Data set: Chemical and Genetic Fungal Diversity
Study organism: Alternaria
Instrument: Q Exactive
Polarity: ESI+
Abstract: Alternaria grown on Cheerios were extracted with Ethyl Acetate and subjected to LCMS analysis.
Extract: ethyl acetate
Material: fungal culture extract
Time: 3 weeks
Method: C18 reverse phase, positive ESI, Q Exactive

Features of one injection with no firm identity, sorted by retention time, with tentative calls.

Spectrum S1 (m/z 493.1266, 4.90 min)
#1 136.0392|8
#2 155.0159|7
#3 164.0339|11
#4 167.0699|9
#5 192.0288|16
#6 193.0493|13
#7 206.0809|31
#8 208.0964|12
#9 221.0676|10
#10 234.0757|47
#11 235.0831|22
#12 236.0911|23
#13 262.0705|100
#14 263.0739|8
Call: Reads as calcium adduct ion (CaC18H31NO10S+). (p = 0.53)

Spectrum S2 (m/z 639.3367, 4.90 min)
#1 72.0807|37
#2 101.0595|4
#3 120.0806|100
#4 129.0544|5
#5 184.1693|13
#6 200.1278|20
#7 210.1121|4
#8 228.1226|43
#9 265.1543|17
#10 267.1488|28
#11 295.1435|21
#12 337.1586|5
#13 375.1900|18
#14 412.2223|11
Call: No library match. No confident formula. By mass alone: 120.0806 C8H10N+, 72.0807 C4H10N+.

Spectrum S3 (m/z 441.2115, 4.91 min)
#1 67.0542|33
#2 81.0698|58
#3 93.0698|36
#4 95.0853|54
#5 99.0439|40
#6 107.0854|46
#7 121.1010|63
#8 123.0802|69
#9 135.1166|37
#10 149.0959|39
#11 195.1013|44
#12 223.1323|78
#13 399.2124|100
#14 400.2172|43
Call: Tentative composition C22H33O9+. The call may need more than this one scan. (p = 0.66).
Assigned peaks: 223.1323: C13H19O3+; 195.1013: C11H15O3+; 149.0959: C10H13O+; 135.1166: C10H15+; 123.0802: C8H11O+; 121.1010: C9H13+; 107.0854: C8H11+; 99.0439: C5H7O2+; 95.0853: C7H11+; 93.0698: C7H9+; 81.0698: C6H9+; 67.0542: C5H7+

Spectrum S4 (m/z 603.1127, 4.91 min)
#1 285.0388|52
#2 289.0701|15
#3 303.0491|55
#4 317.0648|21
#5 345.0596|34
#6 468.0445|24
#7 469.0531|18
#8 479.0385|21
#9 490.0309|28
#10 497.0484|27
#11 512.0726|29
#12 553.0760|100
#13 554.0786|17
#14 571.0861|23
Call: Likely formula C31H22O13 ([M+H]+, ion C31H23O13+). (p = 0.78).
Assigned peaks: 571.0861: C30H19O12+; 553.0760: C30H17O11+; 512.0726: C28H16O10+•; 345.0596: C17H13O8+; 317.0648: C16H13O7+; 303.0491: C15H11O7+; 289.0701: C15H13O6+; 285.0388: C15H9O6+

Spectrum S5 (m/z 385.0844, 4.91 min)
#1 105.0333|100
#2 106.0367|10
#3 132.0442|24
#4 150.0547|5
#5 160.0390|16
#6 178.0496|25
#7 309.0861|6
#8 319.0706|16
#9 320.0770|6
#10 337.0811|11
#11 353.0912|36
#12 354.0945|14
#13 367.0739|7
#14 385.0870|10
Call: Likely formula C19H16N2O5S ([M+H]+, ion C19H17N2O5S+). (p = 0.89).
Assigned peaks: 385.0870: precursor; 367.0739: C19H15N2O4S+; 337.0811: C18H13N2O5+; 319.0706: C18H11N2O4+; 309.0861: C17H13N2O4+; 178.0496: C9H8NO3+; 160.0390: C9H6NO2+; 150.0547: C8H8NO2+; 132.0442: C8H6NO+; 105.0333: C7H5O+

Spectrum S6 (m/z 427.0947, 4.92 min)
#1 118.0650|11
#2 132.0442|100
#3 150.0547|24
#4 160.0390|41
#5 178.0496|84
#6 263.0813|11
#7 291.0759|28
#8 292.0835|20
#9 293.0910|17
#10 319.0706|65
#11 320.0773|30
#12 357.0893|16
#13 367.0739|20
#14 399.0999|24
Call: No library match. Tentative formulas, best first: C21H19N2O6S+ 0.48. Neutral losses: CO to 399.0999, C2H4O2 to 367.0739. By mass alone: 118.0650 C8H8N+.

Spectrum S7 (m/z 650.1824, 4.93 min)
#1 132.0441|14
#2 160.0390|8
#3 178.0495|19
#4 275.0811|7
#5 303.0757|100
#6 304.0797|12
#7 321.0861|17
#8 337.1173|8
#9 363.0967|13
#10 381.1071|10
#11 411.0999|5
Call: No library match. Tentative formulas, best first: C29H36N3O10S2+ 0.15.

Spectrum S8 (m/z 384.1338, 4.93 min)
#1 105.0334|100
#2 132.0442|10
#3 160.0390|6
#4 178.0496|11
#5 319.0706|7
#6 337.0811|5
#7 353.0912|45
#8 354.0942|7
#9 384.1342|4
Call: Likely formula C23H17N3O3 ([M+H]+, ion C23H18N3O3+). (p = 0.70).
Assigned peaks: 384.1342: precursor; 353.0912: C22H13N2O3+; 178.0496: C9H8NO3+; 160.0390: C9H6NO2+; 132.0442: C8H6NO+; 105.0334: C7H5O+
Chance of each structure for C23H17N3O3 [M+H]+: O=C(Nc1c(C(=O)Nc2ccccc2)c2ccccc2[nH]c1=O)c1ccccc1: 0.29; none of these: 0.71

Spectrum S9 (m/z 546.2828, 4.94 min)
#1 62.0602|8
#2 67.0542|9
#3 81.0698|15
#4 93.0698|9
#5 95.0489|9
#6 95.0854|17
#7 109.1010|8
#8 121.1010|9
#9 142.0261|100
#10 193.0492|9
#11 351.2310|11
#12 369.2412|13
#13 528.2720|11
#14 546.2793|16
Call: Likely formula C26H44NO9P ([M+H]+, ion C26H45NO9P+). (p = 0.83).
Assigned peaks: 546.2793: precursor; 528.2720: C26H43NO8P+; 369.2412: C24H33O3+; 351.2310: C24H31O2+; 193.0492: C10H9O4+; 142.0261: C2H9NO4P+; 121.1010: C9H13+; 109.1010: C8H13+; 95.0854: C7H11+; 95.0489: C6H7O+; 93.0698: C7H9+; 81.0698: C6H9+; 67.0542: C5H7+; 62.0602: C2H8NO+

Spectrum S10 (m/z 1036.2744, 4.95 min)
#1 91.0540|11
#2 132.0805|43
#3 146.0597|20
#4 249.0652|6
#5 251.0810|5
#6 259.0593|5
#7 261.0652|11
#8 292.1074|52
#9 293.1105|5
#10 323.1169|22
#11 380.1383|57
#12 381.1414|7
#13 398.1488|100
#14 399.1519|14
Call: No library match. No confident formula. By mass alone: 132.0805 C9H10N+, 91.0540 C7H7+.

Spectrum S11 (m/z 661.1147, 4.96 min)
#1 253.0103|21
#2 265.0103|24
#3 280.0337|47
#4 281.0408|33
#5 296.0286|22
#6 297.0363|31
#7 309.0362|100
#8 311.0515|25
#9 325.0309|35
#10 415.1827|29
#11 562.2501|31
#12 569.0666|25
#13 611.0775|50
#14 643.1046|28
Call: Tentative composition C31H26NaO15+. (p = 0.59).
Assigned peaks: 643.1046: C31H24NaO14+; 569.0666: C28H18NaO12+; 325.0309: C15H10NaO7+; 311.0515: C15H12NaO6+; 309.0362: C15H10NaO6+; 297.0363: C14H10NaO6+; 296.0286: C14H9NaO6+•; 281.0408: C14H10NaO5+; 280.0337: C14H9NaO5+•

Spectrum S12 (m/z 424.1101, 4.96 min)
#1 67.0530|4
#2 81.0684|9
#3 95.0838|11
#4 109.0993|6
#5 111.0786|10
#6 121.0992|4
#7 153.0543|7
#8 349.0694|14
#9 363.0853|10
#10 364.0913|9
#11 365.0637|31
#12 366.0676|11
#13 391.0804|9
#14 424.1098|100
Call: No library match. No confident formula. By mass alone: 153.0543 C8H9O3+.

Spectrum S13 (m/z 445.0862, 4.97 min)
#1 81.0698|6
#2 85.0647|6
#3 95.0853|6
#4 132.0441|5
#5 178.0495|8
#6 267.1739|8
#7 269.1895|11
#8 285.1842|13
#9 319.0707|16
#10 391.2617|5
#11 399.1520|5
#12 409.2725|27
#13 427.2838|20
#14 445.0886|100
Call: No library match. No confident formula. By mass alone: 95.0853 C7H11+, 85.0647 C5H9O+, 81.0698 C6H9+.

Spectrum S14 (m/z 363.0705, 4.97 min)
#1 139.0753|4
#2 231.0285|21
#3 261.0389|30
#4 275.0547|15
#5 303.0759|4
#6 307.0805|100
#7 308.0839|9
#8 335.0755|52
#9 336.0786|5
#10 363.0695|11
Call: Tentative composition C17H15O9+. (p = 0.59).
Assigned peaks: 363.0695: precursor; 335.0755: C16H15O8+; 307.0805: C15H15O7+; 275.0547: C14H11O6+; 261.0389: C13H9O6+; 231.0285: C12H7O5+

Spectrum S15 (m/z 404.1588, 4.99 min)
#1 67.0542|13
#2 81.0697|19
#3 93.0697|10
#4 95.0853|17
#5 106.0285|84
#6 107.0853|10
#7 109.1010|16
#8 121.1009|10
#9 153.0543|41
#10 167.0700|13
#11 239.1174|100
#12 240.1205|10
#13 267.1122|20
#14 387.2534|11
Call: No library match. No confident formula. By mass alone: 153.0543 C8H9O3+, 121.1009 C9H13+, 109.1010 C8H13+, 107.0853 C8H11+, 95.0853 C7H11+, 93.0697 C7H9+, 81.0697 C6H9+, 67.0542 C5H7+.

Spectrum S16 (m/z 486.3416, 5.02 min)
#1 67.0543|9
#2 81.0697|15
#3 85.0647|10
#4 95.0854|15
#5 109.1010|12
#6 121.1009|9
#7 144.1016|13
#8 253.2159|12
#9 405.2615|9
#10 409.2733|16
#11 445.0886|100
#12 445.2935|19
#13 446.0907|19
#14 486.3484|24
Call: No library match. No confident formula. By mass alone: 144.1016 C7H14NO2+, 121.1009 C9H13+, 109.1010 C8H13+, 95.0854 C7H11+, 85.0647 C5H9O+, 81.0697 C6H9+, 67.0543 C5H7+.

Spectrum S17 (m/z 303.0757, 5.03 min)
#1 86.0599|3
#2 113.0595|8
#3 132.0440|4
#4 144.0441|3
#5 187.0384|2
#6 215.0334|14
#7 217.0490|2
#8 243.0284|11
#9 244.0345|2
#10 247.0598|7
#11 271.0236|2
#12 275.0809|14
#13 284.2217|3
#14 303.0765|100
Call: Likely formula C18H10N2O3 ([M+H]+, ion C18H11N2O3+).

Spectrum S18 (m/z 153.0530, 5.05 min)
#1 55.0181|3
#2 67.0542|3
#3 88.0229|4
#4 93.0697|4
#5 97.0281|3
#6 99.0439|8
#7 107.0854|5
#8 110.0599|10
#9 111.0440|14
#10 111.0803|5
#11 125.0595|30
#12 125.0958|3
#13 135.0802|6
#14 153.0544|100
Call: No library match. No confident formula. By mass alone: 125.0595 C7H9O2+, 111.0440 C6H7O2+, 99.0439 C5H7O2+, 97.0281 C5H5O2+, 93.0697 C7H9+, 67.0542 C5H7+, 55.0181 C3H3O+.

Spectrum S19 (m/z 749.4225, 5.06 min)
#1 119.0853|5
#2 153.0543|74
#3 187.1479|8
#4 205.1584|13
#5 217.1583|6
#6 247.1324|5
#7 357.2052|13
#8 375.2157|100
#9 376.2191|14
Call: The ion at 375.2157 would be the monomer if this is a proton-bound dimer. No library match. Tentative formulas, best first: C44H61O10+ 0.25. By mass alone: 153.0543 C8H9O3+, 119.0853 C9H11+.

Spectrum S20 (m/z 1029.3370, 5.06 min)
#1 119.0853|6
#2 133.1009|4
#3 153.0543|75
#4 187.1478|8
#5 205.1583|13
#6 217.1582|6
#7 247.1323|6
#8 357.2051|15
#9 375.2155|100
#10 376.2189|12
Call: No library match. No confident formula. By mass alone: 153.0543 C8H9O3+, 119.0853 C9H11+.

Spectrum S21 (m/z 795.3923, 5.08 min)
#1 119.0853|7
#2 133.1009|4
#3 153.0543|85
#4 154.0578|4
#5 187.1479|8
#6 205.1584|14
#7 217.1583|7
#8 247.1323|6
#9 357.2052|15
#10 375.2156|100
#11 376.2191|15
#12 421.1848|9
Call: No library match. No confident formula. By mass alone: 153.0543 C8H9O3+, 119.0853 C9H11+.

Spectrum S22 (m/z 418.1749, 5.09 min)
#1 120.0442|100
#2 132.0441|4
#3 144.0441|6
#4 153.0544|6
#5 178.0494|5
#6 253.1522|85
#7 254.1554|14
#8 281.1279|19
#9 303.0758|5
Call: Likely formula C24H23N3O4 ([M+H]+, ion C24H24N3O4+). (p = 0.90).
Assigned peaks: 303.0758: C18H11N2O3+; 281.1279: C17H17N2O2+; 178.0494: C9H8NO3+; 153.0544: C8H9O3+; 144.0441: C9H6NO+; 132.0441: C8H6NO+; 120.0442: C7H6NO+

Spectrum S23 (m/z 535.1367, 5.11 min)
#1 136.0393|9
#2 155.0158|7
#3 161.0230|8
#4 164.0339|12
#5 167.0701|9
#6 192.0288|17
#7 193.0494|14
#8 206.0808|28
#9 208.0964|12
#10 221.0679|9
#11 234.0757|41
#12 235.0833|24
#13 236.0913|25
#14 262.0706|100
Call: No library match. Tentative formulas, best first: C24H27N2O10S+ 0.24. By mass alone: 167.0701 C9H11O3+.

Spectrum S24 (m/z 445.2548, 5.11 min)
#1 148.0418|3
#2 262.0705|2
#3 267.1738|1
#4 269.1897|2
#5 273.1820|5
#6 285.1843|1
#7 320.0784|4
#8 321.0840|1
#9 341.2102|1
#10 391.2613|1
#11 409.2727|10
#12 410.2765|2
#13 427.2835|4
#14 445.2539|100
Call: Tentative composition C24H38NaO6+. A better scan would help confirm this.

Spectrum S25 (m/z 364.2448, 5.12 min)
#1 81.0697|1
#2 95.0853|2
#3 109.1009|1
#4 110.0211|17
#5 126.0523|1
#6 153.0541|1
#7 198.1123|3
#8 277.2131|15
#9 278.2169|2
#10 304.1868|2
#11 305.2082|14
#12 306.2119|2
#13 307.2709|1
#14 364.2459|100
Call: Tentative composition C19H35NNaO4+. (p = 0.57).
Assigned peaks: 364.2459: precursor; 305.2082: C17H30NaO3+; 304.1868: C16H27NNaO3+; 277.2131: C16H30NaO2+; 198.1123: C10H16NO3+; 153.0541: C8H9O3+; 126.0523: C4H9NNaO2+; 110.0211: C3H5NNaO2+; 109.1009: C8H13+; 95.0853: C7H11+; 81.0697: C6H9+

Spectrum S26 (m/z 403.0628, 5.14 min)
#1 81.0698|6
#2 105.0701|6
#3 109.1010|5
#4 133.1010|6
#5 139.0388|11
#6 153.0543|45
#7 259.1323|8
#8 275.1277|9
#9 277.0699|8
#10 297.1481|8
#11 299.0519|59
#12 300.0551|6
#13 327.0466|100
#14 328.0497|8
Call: Tentative composition C17H16NaO10+. (p = 0.87).
Assigned peaks: 327.0466: C15H12NaO7+; 299.0519: C14H12NaO6+; 277.0699: C14H13O6+; 153.0543: C8H9O3+; 139.0388: C7H7O3+; 133.1010: C10H13+; 105.0701: C8H9+; 81.0698: C6H9+

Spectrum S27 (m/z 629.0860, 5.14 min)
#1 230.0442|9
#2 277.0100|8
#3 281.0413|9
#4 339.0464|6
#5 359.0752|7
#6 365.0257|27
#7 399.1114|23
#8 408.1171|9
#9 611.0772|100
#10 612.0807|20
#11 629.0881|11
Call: Likely Nc1cc(N)c(N=Nc2cc(S(=O)(=O)O)ccc2O)cc1N=Nc1ccc(Nc2ccc([N+](=O)[O-])cc2S(=O)(=O)O)cc1 (C24H20N8O9S2, [M+H]+). (p = 0.71).
Assigned peaks: 629.0881: precursor; 611.0772: C24H19N8O8S2+
Chance of each structure for C24H20N8O9S2 [M+H]+: Nc1cc(N)c(N=Nc2cc(S(=O)(=O)O)ccc2O)cc1N=Nc1ccc(Nc2ccc([N+](=O)[O-])cc2S(=O)(=O)O)cc1: 0.71; none of these: 0.29

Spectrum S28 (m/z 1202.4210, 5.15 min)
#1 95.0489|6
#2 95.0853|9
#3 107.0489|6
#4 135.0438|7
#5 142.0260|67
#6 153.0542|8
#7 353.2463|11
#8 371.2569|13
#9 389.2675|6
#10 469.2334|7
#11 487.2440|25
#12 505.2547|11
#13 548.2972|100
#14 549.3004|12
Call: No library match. No confident formula. By mass alone: 153.0542 C8H9O3+, 107.0489 C7H7O+, 95.0853 C7H11+, 95.0489 C6H7O+.

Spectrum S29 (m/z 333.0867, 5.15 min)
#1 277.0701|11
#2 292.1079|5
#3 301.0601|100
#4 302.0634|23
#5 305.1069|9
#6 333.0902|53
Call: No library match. Tentative formulas, best first: C19H13N2O4+ 0.28. Neutral losses: CH4O to 301.0601.
